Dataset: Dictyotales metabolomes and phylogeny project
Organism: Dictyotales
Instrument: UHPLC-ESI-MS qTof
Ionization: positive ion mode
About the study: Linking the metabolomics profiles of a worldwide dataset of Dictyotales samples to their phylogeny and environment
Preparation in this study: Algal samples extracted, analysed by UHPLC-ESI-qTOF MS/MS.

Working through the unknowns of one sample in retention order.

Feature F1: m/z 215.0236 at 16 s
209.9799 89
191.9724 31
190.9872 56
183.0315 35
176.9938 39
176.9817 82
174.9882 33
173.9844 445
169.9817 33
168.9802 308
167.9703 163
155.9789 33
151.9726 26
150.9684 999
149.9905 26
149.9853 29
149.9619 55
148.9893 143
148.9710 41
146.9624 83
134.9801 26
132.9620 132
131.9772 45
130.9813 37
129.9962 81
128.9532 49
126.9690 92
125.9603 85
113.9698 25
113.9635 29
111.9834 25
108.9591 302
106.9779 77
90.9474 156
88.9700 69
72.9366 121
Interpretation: Reads as inorganic or metal-containing ion.

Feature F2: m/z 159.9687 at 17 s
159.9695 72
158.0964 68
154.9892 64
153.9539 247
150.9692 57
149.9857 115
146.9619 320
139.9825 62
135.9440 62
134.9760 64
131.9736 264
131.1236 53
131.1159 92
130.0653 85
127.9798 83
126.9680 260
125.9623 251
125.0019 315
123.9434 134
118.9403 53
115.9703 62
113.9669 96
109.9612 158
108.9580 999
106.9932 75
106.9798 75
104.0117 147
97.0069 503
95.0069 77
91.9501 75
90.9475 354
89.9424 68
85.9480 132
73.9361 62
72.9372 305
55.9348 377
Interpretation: Reads as inorganic or metal-containing ion.

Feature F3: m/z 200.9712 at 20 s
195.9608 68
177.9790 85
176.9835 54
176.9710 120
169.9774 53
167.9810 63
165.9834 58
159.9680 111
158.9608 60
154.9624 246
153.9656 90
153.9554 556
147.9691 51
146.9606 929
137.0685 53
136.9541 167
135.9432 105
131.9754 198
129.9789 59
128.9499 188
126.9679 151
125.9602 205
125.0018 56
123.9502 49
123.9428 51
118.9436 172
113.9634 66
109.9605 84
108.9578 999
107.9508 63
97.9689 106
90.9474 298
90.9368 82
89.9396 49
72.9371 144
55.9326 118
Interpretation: Reads as inorganic or metal-containing ion.

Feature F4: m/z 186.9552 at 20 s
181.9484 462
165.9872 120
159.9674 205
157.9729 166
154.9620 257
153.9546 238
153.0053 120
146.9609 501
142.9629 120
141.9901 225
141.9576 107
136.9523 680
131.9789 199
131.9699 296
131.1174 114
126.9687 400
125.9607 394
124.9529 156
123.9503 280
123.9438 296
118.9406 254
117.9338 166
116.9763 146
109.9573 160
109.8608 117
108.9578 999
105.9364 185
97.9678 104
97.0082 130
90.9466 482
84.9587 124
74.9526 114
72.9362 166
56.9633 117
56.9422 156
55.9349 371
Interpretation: Reads as inorganic or metal-containing ion.

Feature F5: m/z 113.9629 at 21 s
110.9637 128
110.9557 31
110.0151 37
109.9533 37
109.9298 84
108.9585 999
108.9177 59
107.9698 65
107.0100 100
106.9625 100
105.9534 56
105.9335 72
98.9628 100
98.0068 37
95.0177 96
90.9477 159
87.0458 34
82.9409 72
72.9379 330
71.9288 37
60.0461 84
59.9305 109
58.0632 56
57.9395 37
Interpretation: Reads as inorganic or metal-containing ion.

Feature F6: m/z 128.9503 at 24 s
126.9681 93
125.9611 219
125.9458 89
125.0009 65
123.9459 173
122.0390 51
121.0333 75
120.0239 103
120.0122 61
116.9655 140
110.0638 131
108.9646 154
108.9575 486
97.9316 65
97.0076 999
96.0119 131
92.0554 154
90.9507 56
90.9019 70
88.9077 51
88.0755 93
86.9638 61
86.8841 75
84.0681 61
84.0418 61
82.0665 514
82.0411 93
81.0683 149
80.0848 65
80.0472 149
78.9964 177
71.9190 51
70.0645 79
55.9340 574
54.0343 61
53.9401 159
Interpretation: Ion formula probably C2H3Cl2O2+. Much of the strong signal is not assigned to this ion.

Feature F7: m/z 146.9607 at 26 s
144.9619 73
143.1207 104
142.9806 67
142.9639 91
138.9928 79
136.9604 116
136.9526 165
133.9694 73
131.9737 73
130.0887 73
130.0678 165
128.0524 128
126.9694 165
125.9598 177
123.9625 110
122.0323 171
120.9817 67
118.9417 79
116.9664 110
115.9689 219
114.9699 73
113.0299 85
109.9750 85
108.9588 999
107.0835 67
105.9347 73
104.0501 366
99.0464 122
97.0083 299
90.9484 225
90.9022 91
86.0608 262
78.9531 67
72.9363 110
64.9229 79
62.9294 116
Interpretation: Ion formula probably C2H5Cl2O3+. Another ion of the same compound would help confirm this. Much of the strong signal is not assigned to this ion.

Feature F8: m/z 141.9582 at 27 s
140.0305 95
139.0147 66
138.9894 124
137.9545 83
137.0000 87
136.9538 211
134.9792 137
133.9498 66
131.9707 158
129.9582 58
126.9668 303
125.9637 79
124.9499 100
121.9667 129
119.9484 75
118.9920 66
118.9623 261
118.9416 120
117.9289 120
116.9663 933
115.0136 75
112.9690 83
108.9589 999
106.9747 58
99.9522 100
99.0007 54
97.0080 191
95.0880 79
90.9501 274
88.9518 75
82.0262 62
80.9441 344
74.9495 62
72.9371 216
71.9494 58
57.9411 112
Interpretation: Reads as inorganic or metal-containing ion. This scan alone may not settle the call.

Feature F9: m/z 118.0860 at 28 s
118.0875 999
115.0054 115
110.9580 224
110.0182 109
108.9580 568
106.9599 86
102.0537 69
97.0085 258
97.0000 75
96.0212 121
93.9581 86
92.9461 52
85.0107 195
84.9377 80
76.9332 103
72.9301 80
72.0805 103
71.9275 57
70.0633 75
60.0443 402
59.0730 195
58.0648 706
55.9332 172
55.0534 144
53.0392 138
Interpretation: Composition C5H12NO2+; not identified further.

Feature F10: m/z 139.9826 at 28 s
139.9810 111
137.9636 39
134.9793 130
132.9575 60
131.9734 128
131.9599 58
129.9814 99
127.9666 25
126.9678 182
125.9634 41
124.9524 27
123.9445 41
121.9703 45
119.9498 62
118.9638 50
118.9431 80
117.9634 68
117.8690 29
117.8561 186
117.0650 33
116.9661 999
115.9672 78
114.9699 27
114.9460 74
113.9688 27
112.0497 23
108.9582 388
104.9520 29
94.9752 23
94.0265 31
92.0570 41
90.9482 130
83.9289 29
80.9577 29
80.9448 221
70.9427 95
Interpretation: Reads as inorganic or metal-containing ion. This scan alone may not settle the call.

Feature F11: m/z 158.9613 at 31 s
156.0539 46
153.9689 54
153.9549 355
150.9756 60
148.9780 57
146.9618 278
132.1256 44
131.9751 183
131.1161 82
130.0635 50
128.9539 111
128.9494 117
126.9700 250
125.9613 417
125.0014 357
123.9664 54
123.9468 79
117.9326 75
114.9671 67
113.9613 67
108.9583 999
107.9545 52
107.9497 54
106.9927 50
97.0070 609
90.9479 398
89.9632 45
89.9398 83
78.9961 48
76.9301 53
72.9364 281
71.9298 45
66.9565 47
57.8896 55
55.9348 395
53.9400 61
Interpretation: Reads as inorganic or metal-containing ion.

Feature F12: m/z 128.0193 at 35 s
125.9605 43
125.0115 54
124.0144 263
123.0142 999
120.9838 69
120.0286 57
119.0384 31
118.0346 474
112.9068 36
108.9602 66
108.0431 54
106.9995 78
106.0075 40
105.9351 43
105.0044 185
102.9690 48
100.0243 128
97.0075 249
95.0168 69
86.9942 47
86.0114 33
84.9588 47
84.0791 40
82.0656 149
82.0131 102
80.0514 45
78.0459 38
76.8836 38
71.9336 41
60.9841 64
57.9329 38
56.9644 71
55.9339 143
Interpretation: Neutral losses: CO to 100.0243, CH2O2 to 82.0131.

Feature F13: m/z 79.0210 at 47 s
79.0210 175 C2H7OS+ (precursor)
69.6447 32
69.4463 35
65.9953 340
64.9968 77
63.9978 571
63.9920 116
62.0172 102
61.0092 81
49.9794 42
49.8337 147
48.9911 196
47.9659 102
46.9952 999 CH3S+ (CH4O lost)
45.9952 46
45.9870 102
44.9818 291
Interpretation: Ion formula probably C2H7OS+. This scan alone may not settle the call.

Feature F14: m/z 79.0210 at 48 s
79.0213 363 C2H7OS+ (precursor)
65.9936 68
64.9839 78
64.9687 71
63.9979 983
63.9681 52
63.0061 94
62.9874 104
62.0188 104
61.8923 42
61.0109 126 C2H5S+ (H2O lost)
53.0331 55
49.8925 91
48.9908 120
48.1764 29
47.9679 29
46.9951 999 CH3S+ (CH4O lost)
46.0675 39
45.9874 104
45.9819 39
45.9744 52
44.9773 78
Interpretation: Ion formula probably C2H7OS+. This scan alone may not settle the call.

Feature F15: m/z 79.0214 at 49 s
79.0202 478 C2H7OS+ (precursor)
69.7847 24
65.9949 76
63.9973 935
62.9898 126 CH3OS+ (CH4 lost)
61.0107 108 C2H5S+ (H2O lost)
48.9901 36
48.9845 27
47.3476 21
46.9950 999 CH3S+ (CH4O lost)
46.9653 29
46.9200 56
45.9863 126
44.9777 113
44.9625 61
Interpretation: Composition C2H7OS+; not identified further. Class: Sulfoxides.

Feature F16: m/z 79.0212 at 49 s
79.0215 504 C2H7OS+ (precursor)
66.0002 86
65.9928 30
65.0026 27
64.9854 51
64.0400 72
63.9978 999
63.0065 29
62.9892 88 CH3OS+ (CH4 lost)
62.0184 131
62.0094 38
61.7528 35
61.0113 96 C2H5S+ (H2O lost)
60.9709 80
53.6550 37
51.8623 34
48.9917 38
48.0729 21
47.9973 26
47.9830 27
47.8127 29
47.4350 35
47.0287 29
46.9949 889 CH3S+ (CH4O lost)
46.5188 48
45.9876 114
45.2705 29
45.1599 21
45.0213 46
44.9795 150 CHS+ (CH6O lost)
Interpretation: Composition C2H7OS+; not identified further. Class: Sulfoxides.
